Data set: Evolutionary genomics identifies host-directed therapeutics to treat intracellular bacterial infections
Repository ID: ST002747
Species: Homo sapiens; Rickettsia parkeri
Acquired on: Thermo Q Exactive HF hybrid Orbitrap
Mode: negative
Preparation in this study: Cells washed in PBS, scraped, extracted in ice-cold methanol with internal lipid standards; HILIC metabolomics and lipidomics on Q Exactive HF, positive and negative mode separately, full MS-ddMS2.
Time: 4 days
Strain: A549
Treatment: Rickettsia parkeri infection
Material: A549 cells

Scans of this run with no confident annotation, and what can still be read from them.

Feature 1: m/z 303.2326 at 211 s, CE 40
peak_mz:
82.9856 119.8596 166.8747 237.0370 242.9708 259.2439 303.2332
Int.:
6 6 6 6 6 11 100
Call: Composition C20H31O2-; not identified further. This scan alone may not settle the call.

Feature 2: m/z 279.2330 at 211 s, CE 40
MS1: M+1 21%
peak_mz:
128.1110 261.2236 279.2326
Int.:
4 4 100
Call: Best ion formula, uncertain: C18H31O2-. This scan alone may not settle the call.

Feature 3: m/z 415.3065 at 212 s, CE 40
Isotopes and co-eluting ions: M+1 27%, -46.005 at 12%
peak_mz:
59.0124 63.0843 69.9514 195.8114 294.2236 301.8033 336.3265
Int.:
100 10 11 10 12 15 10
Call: Best ion formula, uncertain: C23H43O6-. This scan alone may not settle the call.

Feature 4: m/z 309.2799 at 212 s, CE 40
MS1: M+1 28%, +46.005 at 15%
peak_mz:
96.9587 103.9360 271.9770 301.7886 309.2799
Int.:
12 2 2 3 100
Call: Best ion formula, uncertain: C20H37O2-. This scan alone may not settle the call.

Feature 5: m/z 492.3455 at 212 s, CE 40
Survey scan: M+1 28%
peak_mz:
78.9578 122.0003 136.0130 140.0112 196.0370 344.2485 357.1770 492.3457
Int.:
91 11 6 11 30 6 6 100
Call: Composition C25H51NO6P-; not identified further.

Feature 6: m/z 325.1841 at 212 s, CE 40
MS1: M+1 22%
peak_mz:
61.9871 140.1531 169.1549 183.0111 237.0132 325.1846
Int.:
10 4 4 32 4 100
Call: Composition C18H29O3S-; not identified further. Class: Benzene and substituted derivatives. This scan alone may not settle the call.
Peak formulas, by exact mass: m/z 325.1846 C18H29O3S- (precursor) | m/z 183.0111 C8H7O3S-

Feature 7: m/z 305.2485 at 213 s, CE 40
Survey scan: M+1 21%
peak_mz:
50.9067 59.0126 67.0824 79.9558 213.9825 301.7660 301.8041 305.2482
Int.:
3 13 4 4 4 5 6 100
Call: Best ion formula, uncertain: C20H33O2-. This scan alone may not settle the call.

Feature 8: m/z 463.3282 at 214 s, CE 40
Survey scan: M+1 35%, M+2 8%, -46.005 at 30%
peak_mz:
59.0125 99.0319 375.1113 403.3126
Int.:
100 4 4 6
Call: Best ion formula, uncertain: C24H47O8-.

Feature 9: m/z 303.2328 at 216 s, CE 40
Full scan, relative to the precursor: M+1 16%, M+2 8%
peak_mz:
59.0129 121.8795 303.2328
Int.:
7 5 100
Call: C20H31O2-; most likely C20H32O2 as [M-H]-. No structure assigned. This scan alone may not settle the call.
Peak formulas, by exact mass: m/z 303.2328 C20H31O2- (precursor) | m/z 59.0129 C2H3O2-

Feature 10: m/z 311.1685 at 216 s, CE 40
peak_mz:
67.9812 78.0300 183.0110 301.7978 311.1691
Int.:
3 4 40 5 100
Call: C17H27O3S-; most likely C17H28O3S as [M-H]-. No structure assigned. Class: Benzene and substituted derivatives. This scan alone may not settle the call. The spectrum may be mixed.
Peak formulas, by exact mass: m/z 311.1691 C17H27O3S- (precursor) | m/z 183.0110 C8H7O3S-
Structure candidates for C17H28O3S [M-H]-, most likely first: 4-undecan-6-ylbenzenesulfonic acid, CCCCCC(CCCCC)c1ccc(S(=O)(=O)O)cc1, p=0.06 | 4-undecan-3-ylbenzenesulfonic acid, CCCCCCCCC(CC)c1ccc(S(=O)(=O)O)cc1, p=0.03 | C11-LAS, CCCCCCC(CCCC)c1ccc(S(=O)(=O)O)cc1, p=0.03 | none of these, p=0.88

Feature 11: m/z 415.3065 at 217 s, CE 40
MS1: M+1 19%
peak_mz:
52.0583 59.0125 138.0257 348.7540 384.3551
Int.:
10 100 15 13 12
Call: Best ion formula, uncertain: C23H43O6-. This scan alone may not settle the call.

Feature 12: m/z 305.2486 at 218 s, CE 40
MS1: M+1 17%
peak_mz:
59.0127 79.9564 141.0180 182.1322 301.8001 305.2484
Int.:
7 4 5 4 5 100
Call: Best ion formula, uncertain: C20H33O2-. This scan alone may not settle the call.

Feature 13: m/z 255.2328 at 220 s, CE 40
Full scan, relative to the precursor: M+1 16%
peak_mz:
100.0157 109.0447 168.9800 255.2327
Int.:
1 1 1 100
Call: Best ion formula, uncertain: C16H31O2-. This scan alone may not settle the call.

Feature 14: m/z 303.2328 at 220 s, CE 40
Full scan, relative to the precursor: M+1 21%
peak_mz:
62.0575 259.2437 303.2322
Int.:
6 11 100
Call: C20H31O2-; most likely C20H32O2 as [M-H]-. No structure assigned. This scan alone may not settle the call.
Peak formulas, by exact mass: m/z 303.2322 C20H31O2- (precursor) | m/z 259.2437 C19H31- (CO2 lost)

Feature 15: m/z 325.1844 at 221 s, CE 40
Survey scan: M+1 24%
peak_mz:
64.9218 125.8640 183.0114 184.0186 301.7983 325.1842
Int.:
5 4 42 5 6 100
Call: [M-H]- of C18H30O3S; a weak lead is 4-dodecan-3-ylbenzenesulfonic acid, CCCCCCCCCC(CC)c1ccc(S(=O)(=O)O)cc1 or something close to it. Class: Benzene and substituted derivatives. This scan alone may not settle the call.
Peak formulas, by exact mass: m/z 325.1842 C18H29O3S- (precursor) | m/z 183.0114 C8H7O3S-
Structure candidates for C18H30O3S [M-H]-, most likely first: 4-dodecan-3-ylbenzenesulfonic acid, CCCCCCCCCC(CC)c1ccc(S(=O)(=O)O)cc1, p=0.22 | Dodecylbenzenesulfonic acid, CCCCCCCCCCCCc1ccc(S(=O)(=O)O)cc1, p=0.07 | 4-dodecan-4-ylbenzenesulfonic acid, CCCCCCCCC(CCC)c1ccc(S(=O)(=O)O)cc1, p=0.05 | 4-dodecan-6-ylbenzenesulfonic acid, CCCCCCC(CCCCC)c1ccc(S(=O)(=O)O)cc1, p=0.05 | 4-dodecan-5-ylbenzenesulfonic acid, CCCCCCCC(CCCC)c1ccc(S(=O)(=O)O)cc1, p=0.05 | none of these, p=0.56

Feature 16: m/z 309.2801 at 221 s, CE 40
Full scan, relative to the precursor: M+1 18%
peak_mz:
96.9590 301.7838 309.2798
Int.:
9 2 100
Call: Best ion formula, uncertain: C20H37O2-. This scan alone may not settle the call.

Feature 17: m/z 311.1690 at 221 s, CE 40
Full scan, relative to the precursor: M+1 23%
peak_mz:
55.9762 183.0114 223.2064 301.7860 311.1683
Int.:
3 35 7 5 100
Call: [M-H]- of C17H28O3S; a weak lead is C11-LAS, CCCCCCC(CCCC)c1ccc(S(=O)(=O)O)cc1 or something close to it.
Peak formulas, by exact mass: m/z 311.1683 C17H27O3S- (precursor) | m/z 223.2064 C15H27O- (C2O2S lost) | m/z 183.0114 C8H7O3S-
Structure candidates for C17H28O3S [M-H]-, most likely first: C11-LAS, CCCCCCC(CCCC)c1ccc(S(=O)(=O)O)cc1, p=0.23 | 4-undecan-3-ylbenzenesulfonic acid, CCCCCCCCC(CC)c1ccc(S(=O)(=O)O)cc1, p=0.06 | 4-undecylbenzenesulfonic acid, CCCCCCCCCCCc1ccc(S(=O)(=O)O)cc1, p=0.05 | none of these, p=0.66

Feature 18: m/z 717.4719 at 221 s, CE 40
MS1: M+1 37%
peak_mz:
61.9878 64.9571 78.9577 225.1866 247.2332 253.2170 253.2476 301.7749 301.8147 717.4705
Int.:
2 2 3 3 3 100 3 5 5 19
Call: C38H70O10P-; most likely C38H71O10P as [M-H]-. No structure assigned. Class: Glycerophospholipids. This scan alone may not settle the call.
Peak formulas, by exact mass: m/z 717.4705 C38H70O10P- (precursor) | m/z 253.2170 C16H29O2-

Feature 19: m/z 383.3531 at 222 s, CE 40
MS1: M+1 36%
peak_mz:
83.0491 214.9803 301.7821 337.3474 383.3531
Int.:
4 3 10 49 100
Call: Composition C24H47O3-; not identified further. Class: Fatty Acyls. This scan alone may not settle the call.
Peak formulas, by exact mass: m/z 383.3531 C24H47O3- (precursor) | m/z 337.3474 C23H45O- (CH2O2 lost) | m/z 83.0491 C5H7O-
